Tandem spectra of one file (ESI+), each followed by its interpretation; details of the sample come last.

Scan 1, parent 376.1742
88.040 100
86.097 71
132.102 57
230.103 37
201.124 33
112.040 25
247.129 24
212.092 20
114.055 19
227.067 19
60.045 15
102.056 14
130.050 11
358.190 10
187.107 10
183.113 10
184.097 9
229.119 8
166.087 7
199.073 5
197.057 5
Fragments with one fitting formula: 102.056 C4H8NO2+, 88.040 C3H6NO2+, 86.097 C5H12N+, 60.045 C2H6NO+. Possible markers: 86.097 (leucine or isoleucine immonium). No confident formula. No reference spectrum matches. Retention 707 s.

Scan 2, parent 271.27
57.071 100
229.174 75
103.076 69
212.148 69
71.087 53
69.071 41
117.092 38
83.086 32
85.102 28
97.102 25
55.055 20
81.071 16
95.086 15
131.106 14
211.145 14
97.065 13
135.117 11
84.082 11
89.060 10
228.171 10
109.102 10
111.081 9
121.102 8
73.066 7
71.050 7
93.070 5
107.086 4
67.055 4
Fragments with one fitting formula: 71.087 C5H11+, 69.071 C5H9+, 57.071 C4H9+, 55.055 C4H7+. No confident formula. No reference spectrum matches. Retention 711 s.

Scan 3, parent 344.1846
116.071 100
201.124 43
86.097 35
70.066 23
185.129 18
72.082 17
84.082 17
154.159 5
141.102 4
Fragments with one fitting formula: 154.159 C10H20N+, 116.071 C5H10NO2+, 86.097 C5H12N+, 84.082 C5H10N+, 72.082 C4H10N+, 70.066 C4H8N+. Possible markers: 86.097 (leucine or isoleucine immonium), 84.082 (lysine or pipecolate immonium), 70.066 (proline immonium). No confident formula. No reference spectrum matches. Retention 748 s.

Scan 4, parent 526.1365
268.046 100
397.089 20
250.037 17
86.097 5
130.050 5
Fragments with one fitting formula: 86.097 C5H12N+. No confident formula. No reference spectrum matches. Retention 750 s.

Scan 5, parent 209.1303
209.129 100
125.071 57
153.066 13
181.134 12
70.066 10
Fragments with one fitting formula: 70.066 C4H8N+. Possible markers: 70.066 (proline immonium). No confident formula. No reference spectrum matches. Retention 783 s.

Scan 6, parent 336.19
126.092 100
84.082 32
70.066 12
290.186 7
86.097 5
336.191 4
Fragments with one fitting formula: 86.097 C5H12N+, 84.082 C5H10N+, 70.066 C4H8N+. Possible markers: 84.082 (lysine or pipecolate immonium). No confident formula. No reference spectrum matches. Retention 783 s.

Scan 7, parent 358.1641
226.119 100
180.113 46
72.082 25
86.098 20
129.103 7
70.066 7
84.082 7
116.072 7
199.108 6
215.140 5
Fragments with one fitting formula: 116.072 C5H10NO2+, 86.098 C5H12N+, 84.082 C5H10N+, 72.082 C4H10N+, 70.066 C4H8N+. Possible markers: 86.098 (leucine or isoleucine immonium). No confident formula. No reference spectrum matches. Retention 820 s.

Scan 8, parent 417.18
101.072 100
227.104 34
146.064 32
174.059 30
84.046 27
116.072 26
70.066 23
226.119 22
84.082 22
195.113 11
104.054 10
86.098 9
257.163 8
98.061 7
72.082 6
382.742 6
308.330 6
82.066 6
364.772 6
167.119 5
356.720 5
Fragments with one fitting formula: 116.072 C5H10NO2+, 101.072 C4H9N2O+, 86.098 C5H12N+, 84.082 C5H10N+, 84.046 C4H6NO+, 82.066 C5H8N+, 72.082 C4H10N+, 70.066 C4H8N+. Possible markers: 84.082 (lysine or pipecolate immonium), 84.046 (glutamate or glutamine fragment), 70.066 (proline immonium). No confident formula. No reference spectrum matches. Retention 821 s.

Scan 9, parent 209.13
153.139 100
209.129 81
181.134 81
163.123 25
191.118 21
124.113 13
No confident formula. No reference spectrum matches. Retention 861 s.

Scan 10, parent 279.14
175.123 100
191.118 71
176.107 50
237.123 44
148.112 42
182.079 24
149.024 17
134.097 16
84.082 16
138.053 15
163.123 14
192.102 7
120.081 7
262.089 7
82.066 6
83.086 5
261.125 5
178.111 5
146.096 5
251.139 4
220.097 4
Fragments with one fitting formula: 84.082 C5H10N+, 82.066 C5H8N+. Possible markers: 84.082 (lysine or pipecolate immonium). No confident formula. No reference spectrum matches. Retention 865 s.

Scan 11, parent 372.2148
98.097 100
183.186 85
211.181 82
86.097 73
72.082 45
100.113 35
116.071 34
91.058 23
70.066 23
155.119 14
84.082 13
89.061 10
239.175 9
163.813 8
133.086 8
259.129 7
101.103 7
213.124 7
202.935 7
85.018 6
Fragments with one fitting formula: 116.071 C5H10NO2+, 100.113 C6H14N+, 98.097 C6H12N+, 89.061 C4H9O2+, 86.097 C5H12N+, 84.082 C5H10N+, 72.082 C4H10N+, 70.066 C4H8N+. Possible markers: 86.097 (leucine or isoleucine immonium), 70.066 (proline immonium). No confident formula. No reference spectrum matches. Retention 881 s.

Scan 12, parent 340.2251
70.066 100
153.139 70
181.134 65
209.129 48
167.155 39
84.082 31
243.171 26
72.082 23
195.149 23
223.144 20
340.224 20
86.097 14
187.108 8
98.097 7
Fragments with one fitting formula: 98.097 C6H12N+, 86.097 C5H12N+, 84.082 C5H10N+, 72.082 C4H10N+, 70.066 C4H8N+. Possible markers: 84.082 (lysine or pipecolate immonium), 70.066 (proline immonium). No confident formula. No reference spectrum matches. Retention 892 s.

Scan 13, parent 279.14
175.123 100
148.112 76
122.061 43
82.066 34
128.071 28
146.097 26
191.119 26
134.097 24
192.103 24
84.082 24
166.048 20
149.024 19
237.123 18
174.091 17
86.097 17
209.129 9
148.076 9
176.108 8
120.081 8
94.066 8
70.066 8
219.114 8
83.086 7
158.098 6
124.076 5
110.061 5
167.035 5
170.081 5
Fragments with one fitting formula: 94.066 C6H8N+, 86.097 C5H12N+, 84.082 C5H10N+, 83.086 C6H11+, 82.066 C5H8N+, 70.066 C4H8N+. Possible markers: 86.097 (leucine or isoleucine immonium), 84.082 (lysine or pipecolate immonium). No confident formula. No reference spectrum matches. Retention 914 s.

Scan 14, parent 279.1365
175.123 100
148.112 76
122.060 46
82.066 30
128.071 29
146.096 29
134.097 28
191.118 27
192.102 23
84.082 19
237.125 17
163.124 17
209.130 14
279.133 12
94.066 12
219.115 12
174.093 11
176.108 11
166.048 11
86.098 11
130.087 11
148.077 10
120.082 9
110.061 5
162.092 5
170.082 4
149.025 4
Fragments with one fitting formula: 94.066 C6H8N+, 86.098 C5H12N+, 84.082 C5H10N+, 82.066 C5H8N+. Possible markers: 84.082 (lysine or pipecolate immonium). No confident formula. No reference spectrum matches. Retention 916 s.

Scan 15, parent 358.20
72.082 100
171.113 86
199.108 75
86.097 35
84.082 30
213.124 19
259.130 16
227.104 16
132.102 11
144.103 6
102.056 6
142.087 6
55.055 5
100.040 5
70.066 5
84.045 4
Fragments with one fitting formula: 102.056 C4H8NO2+, 86.097 C5H12N+, 84.082 C5H10N+, 72.082 C4H10N+, 55.055 C4H7+. Possible markers: 86.097 (leucine or isoleucine immonium), 84.082 (lysine or pipecolate immonium). No confident formula. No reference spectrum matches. Retention 937 s.

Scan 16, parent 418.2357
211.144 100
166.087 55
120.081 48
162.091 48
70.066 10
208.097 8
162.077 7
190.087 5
Fragments with one fitting formula: 70.066 C4H8N+. No confident formula. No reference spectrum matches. Retention 963 s.

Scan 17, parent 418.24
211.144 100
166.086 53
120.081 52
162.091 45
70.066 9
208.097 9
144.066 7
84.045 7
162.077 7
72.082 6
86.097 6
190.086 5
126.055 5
Fragments with one fitting formula: 86.097 C5H12N+, 84.045 C4H6NO+, 72.082 C4H10N+, 70.066 C4H8N+. No confident formula. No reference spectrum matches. Retention 964 s.

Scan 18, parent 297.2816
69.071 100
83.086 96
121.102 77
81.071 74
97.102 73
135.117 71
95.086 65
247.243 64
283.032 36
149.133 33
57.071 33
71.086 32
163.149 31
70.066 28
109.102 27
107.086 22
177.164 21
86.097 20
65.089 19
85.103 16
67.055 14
Fragments with one fitting formula: 97.102 C7H13+, 95.086 C7H11+, 86.097 C5H12N+, 85.103 C6H13+, 83.086 C6H11+, 81.071 C6H9+, 71.086 C5H11+, 70.066 C4H8N+, 69.071 C5H9+, 67.055 C5H7+, 57.071 C4H9+. Possible markers: 86.097 (leucine or isoleucine immonium), 70.066 (proline immonium). No confident formula. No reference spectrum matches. Retention 977 s.

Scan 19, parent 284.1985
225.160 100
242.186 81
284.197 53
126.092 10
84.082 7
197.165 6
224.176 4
Fragments with one fitting formula: 84.082 C5H10N+. No confident formula. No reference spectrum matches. Retention 997 s.

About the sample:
Organism: Streptomyces coelicolor
MS platform: Diones UltiMate 3000
Preparation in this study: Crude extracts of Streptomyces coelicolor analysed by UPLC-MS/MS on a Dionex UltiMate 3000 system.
Project: Streptomyces data August 2019
Accession: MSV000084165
